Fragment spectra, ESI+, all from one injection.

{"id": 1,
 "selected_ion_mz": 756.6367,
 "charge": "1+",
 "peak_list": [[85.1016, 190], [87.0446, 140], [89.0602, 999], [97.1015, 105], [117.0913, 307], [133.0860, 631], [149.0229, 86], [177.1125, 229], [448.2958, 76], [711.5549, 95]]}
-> Small ions: 133.0860 C6H13O3+, 117.0913 C6H13O2+, 97.1015 C7H13+, 89.0602 C4H9O2+, 87.0446 C4H7O2+, 85.1016 C6H13+. Commonly read as 133.0860 (polyethylene glycol unit), 89.0602 (polyethylene glycol unit), though other structures fit. No formula scored well. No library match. Eluted at 8.3 min.

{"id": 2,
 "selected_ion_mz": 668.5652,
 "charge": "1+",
 "peak_list": [[85.1017, 177, "C6H13+"], [89.0602, 999], [97.1016, 74, "C7H13+"], [117.0914, 65, "C6H13O2+"], [133.0860, 691], [177.1121, 235], [341.3425, 63, "C22H45O2+"], [371.2264, 89, "C16H35O9+"], [623.5095, 177, "C34H71O9+ loss of C2H7N"], [668.5668, 564, "precursor"]]}
-> C36H78NO9+; most likely C36H74O9 as [M+NH4]+. No structure assigned. Likely class: Organooxygen compounds. Eluted at 8.3 min.
Ranked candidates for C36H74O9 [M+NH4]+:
- CCCCCCCCCCOCCOCCOCCOCCOCCOCCOCCOCCOCCCCCCCCCC (26%)
- CCCCCCCCCCCCCCCCCCCCOCCOCCOCCOCCOCCOCCOCCOCCO (in silico) (7%)
- not listed (67%)

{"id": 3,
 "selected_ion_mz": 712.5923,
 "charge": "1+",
 "peak_list": [[85.1015, 169, "C6H13+"], [87.0444, 142, "C4H7O2+"], [89.0602, 999], [97.1014, 104, "C7H13+"], [117.0909, 167, "C6H13O2+"], [133.0860, 670], [177.1122, 175], [305.1176, 117], [667.5373, 151, "C36H75O10+ loss of C2H7N"], [712.5944, 464, "precursor"]]}
-> Ion formula probably C38H82NO10+. Eluted at 8.4 min.
Ranked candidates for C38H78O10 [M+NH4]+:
- CCCCCCCCCCOCCOCCOCCOCCOCCOCCOCCOCCOCCOCCCCCCCCCC (20%)
- CCCCCCCCCCCCCCCCCCCCOCCOCCOCCOCCOCCOCCOCCOCCOCCO (in silico) (6%)
- not listed (74%)

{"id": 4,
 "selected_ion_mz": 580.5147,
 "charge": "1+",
 "peak_list": [[85.1017, 136, "C6H13+"], [89.0602, 999], [97.1016, 71, "C7H13+"], [105.0337, 98, "C7H5O+"], [133.0859, 617], [177.1120, 295], [283.1748, 262, "C12H27O7+"], [341.3410, 123], [535.4563, 544, "C30H63O7+ loss of C2H7N"], [580.5143, 618, "precursor"]]}
-> C32H70NO7+; most likely C32H66O7 as [M+NH4]+. No structure assigned. Eluted at 8.4 min.
Ranked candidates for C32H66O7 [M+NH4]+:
- CCCCCCCCCCCCCCCCCCCCOCCOCCOCCOCCOCCOCCO (in silico) (16%)
- CCCCCCCCCCCCCCCCCCOCCOCCOCCOCCOCCOCCOCC (3%)
- not listed (81%)

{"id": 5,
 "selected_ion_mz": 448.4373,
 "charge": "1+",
 "peak_list": [[85.1017, 172, "C6H13+"], [89.0602, 999], [90.0637, 50], [101.0602, 116, "C5H9O2+"], [107.0711, 68, "C4H11O3+"], [133.0859, 310], [151.0963, 523, "C6H15O4+"], [195.1240, 57], [403.3776, 229, "C24H51O4+ loss of C2H7N"], [448.4318, 70, "precursor"]]}
-> C26H58NO4+; most likely C26H54O4 as [M+NH4]+. No structure assigned. Likely class: Organooxygen compounds. Eluted at 8.4 min.
Ranked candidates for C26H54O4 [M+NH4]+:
- 2-[2-(2-icosoxyethoxy)ethoxy]ethanol, CCCCCCCCCCCCCCCCCCCCOCCOCCOCCO (30%)
- 1-[2-[2-(2-decoxyethoxy)ethoxy]ethoxy]decane, CCCCCCCCCCOCCOCCOCCOCCCCCCCCCC (30%)
- CC(C)CCCC(C)CCCC(C)CCCC(C)CCOCCOCCOCCO (5%)
- CC(C)CCCC(C)CCOCCOCCOCCOCCC(C)CCCC(C)C (4%)
- not listed (31%)

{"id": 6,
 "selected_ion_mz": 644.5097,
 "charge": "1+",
 "peak_list": [[81.0702, 76, "C6H9+"], [87.0447, 95, "C4H7O2+"], [89.0600, 142], [129.0546, 112, "C6H9O3+"], [201.1112, 78, "C10H17O4+"], [305.0665, 92], [305.0955, 116], [305.1228, 112, "C13H21O8+"], [309.2787, 999, "C20H37O2+"], [327.2528, 584, "C19H35O4+"]]}
-> Ion formula probably C36H70NO8+. Eluted at 8.6 min.
Ranked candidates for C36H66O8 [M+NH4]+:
- CCCCCCCCCCCOCC1CC(O)C(O)C(OCCCCCCCCCCCCC(O)CC2=CC(C)OC2=O)O1 (11%)
- CCCCCCCCCCCOCC1OC(OCCCCCCCCCCCCC(O)CC2=CC(C)OC2=O)CC(O)C1O (8%)
- tributyl 2-hydroxy-4-oxohenicosane-1,2,3-tricarboxylate, CCCCCCCCCCCCCCCCCC(=O)C(C(=O)OCCCC)C(O)(CC(=O)OCCCC)C(=O)OCCCC (4%)
- not listed (77%)

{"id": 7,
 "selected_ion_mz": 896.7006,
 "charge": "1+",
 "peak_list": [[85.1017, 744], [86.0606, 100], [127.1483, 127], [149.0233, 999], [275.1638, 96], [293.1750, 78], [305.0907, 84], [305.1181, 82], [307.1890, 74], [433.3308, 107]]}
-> Small ions: 127.1483 C9H19+, 86.0606 C4H8NO+, 85.1017 C6H13+. No formula scored well. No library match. Eluted at 8.6 min.

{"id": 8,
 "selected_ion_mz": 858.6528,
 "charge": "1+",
 "peak_list": [[85.1018, 103, "C6H13+"], [87.0446, 999, "C4H7O2+"], [89.0602, 182, "C4H9O2+"], [117.0913, 44, "C6H13O2+"], [131.0702, 48, "C6H11O3+"], [133.0861, 78, "C6H13O3+"], [858.6508, 95, "precursor"]]}
-> Tentatively CCCCCCCCCCCCCCCCCCOCCOCCOCCOCCOCCOCCOCCOCCOCCOCCOCCOCCOC(C)=O or a related isomer (C44H88O14, [M+NH4]+). Eluted at 8.6 min.
Ranked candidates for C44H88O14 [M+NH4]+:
- CCCCCCCCCCCCCCCCCCOCCOCCOCCOCCOCCOCCOCCOCCOCCOCCOCCOCCOC(C)=O (32%)
- not listed (68%)

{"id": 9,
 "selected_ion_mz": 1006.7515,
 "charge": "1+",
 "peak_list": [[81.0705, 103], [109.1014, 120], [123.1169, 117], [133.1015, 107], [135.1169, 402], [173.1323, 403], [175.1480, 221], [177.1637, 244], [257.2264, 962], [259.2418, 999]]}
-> Small ions: 173.1323 C13H17+, 135.1169 C10H15+, 133.1015 C10H13+, 123.1169 C9H15+, 109.1014 C8H13+, 81.0705 C6H9+. No formula scored well. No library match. Eluted at 8.8 min.

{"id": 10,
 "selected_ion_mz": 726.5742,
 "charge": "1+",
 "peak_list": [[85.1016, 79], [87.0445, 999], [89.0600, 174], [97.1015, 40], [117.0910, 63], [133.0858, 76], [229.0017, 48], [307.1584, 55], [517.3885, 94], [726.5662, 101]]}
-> Small ions: 117.0910 C6H13O2+, 89.0600 C4H9O2+, 87.0445 C4H7O2+, 85.1016 C6H13+. Commonly read as 89.0600 (polyethylene glycol unit), though other structures fit. No formula scored well. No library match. Eluted at 8.8 min.

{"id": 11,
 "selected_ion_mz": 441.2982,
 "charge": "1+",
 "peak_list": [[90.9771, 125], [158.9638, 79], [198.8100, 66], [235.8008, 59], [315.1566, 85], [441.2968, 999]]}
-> Ion formula C26H42NaO4+; adduct and structure open. Another ion of the same compound would help confirm this. Eluted at 8.9 min.

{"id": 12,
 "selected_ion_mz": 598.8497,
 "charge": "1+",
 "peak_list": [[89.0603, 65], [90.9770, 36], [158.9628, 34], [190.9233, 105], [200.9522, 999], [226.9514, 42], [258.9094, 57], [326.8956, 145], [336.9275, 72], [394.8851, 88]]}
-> Reads as inorganic or metal-containing ion. Eluted at 8.9 min.

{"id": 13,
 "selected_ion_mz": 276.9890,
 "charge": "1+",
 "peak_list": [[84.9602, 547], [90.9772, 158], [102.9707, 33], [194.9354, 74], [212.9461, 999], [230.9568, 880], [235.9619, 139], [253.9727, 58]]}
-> Reads as inorganic or metal-containing ion. Eluted at 9.0 min.

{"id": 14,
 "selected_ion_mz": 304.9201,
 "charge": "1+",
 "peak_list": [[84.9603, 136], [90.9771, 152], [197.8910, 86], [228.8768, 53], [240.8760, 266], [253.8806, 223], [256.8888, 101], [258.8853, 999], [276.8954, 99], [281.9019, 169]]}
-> Reads as inorganic or metal-containing ion. Eluted at 9.0 min.

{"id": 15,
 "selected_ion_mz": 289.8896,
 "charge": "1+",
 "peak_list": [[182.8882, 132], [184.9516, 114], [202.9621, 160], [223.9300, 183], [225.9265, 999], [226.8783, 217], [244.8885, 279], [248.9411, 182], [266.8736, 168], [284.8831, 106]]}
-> Reads as inorganic or metal-containing ion. Eluted at 9.0 min.

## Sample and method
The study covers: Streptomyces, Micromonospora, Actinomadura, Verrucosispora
MS platform: Q Exactive
Sample: medium: medium A1; extract: ethyl acetate; material: bacterial culture crude extract; time: 7 days; method: Q Exactive, C18, positive mode; strain: PTE-020
Dataset: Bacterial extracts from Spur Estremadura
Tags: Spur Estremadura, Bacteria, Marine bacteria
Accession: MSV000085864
